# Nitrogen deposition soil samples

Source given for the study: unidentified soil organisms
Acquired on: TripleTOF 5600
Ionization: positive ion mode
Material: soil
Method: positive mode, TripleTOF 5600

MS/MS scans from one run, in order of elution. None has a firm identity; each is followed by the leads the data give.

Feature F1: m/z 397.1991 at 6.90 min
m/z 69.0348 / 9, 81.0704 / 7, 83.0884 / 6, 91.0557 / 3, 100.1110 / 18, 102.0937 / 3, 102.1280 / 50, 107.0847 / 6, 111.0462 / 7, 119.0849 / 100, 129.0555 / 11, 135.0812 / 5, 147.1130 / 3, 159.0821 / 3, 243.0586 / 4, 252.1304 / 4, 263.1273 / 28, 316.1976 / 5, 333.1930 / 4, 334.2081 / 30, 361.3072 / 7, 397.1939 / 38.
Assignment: Likely formula C24H28O5 ([M+H]+, ion C24H29O5+). A better scan would help confirm this. Estimated probability 0.74.
Ranked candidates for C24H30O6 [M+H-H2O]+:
- Dimethyldibenzylidene sorbitol, Cc1ccc(C2OC3COC(c4ccc(C)c(C)c4)OC3C(C(O)CO)O2)cc1C 0.15
- Cc1ccc(C)c(C2OC3COC(c4cc(C)ccc4C)OC3C(C(O)CO)O2)c1 0.03
- something else 0.82

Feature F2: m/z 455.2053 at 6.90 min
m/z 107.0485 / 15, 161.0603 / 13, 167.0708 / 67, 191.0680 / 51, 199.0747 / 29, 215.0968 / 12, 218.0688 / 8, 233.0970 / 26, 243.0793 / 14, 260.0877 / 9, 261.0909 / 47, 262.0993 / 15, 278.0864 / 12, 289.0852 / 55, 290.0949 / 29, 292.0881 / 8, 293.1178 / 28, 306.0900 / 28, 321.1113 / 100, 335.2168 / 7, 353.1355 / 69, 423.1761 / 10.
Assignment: Main product ions: 321.1113 C20H17O4+, 261.0909 C18H13O2+, 199.0747 C13H11O2+, 167.0708 C9H11O3+. Ion formula probably C26H31O7+. Estimated probability 0.82.

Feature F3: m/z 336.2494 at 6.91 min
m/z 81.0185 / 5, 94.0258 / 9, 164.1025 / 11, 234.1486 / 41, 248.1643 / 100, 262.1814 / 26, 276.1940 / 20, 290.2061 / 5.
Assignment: Tentative formulas, best first: C15H34N3O5+, score 0.27. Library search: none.

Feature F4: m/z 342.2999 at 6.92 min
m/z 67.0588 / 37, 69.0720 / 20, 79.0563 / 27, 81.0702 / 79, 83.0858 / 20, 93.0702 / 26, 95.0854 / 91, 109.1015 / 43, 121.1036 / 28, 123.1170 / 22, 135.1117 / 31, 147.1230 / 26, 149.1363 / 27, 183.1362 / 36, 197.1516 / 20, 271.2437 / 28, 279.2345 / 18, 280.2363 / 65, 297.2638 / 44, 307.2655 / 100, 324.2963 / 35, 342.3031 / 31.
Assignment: Losses from the precursor: H2O + NH3 to 307.2655. Ion formula probably C20H40NO3+. A better scan would help confirm this. Estimated probability 0.83.

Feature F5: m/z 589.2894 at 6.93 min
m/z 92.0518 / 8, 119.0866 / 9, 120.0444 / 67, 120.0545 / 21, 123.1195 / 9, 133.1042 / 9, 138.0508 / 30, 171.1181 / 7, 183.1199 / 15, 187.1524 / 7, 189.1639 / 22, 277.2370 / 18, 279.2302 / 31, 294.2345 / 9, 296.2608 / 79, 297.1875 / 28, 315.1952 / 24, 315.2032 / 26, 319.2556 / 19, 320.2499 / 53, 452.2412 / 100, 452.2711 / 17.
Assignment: Fragments with one fitting formula: 171.1181 C13H15+, 119.0866 C9H11+. No confident formula. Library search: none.

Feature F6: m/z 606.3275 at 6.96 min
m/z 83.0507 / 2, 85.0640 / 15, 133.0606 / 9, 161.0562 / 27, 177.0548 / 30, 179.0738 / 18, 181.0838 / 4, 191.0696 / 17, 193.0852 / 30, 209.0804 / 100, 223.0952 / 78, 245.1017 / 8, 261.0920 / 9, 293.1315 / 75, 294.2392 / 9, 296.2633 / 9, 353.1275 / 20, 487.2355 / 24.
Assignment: Likely formula C32H44O10 ([M+NH4]+, ion C32H48NO10+). A better scan would help confirm this. Estimated probability 0.88.
Ranked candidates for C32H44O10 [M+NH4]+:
- COc1cc(C(OC)C(COC(=O)CC(C)C)Oc2c(OC)cc(C=CCOC(=O)CC(C)C)cc2OC)ccc1O (in silico) 0.12
- COc1cc(C=CCOC(=O)CC(C)C)ccc1OC(COC(=O)CC(C)C)C(OC)c1cc(OC)c(O)c(OC)c1 (in silico) 0.03
- something else 0.85

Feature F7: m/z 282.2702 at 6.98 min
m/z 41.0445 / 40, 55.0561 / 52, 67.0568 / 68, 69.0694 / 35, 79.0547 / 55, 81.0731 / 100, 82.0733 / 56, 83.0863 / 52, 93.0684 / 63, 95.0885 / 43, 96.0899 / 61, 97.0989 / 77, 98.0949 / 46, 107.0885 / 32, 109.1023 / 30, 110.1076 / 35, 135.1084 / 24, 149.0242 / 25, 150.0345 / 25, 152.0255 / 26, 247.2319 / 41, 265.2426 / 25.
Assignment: Ion formula C18H34NO+; adduct and structure open. The selected precursor is its M+2 isotope peak.

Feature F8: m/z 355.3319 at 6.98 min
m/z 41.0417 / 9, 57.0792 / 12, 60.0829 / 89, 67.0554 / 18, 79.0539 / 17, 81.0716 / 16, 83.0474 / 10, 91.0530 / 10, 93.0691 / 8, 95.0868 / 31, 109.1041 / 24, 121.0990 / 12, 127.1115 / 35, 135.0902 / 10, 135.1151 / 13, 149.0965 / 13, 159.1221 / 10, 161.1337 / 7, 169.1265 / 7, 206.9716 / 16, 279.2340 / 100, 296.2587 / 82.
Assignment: Losses from the precursor: C3H9N to 296.2587. Peaks explained: 296.2587 C18H34NO2+, 127.1115 C8H15O+, 95.0868 C7H11+. Ion formula probably C21H43N2O2+. Some main peaks are unassigned, so the spectrum may be mixed.
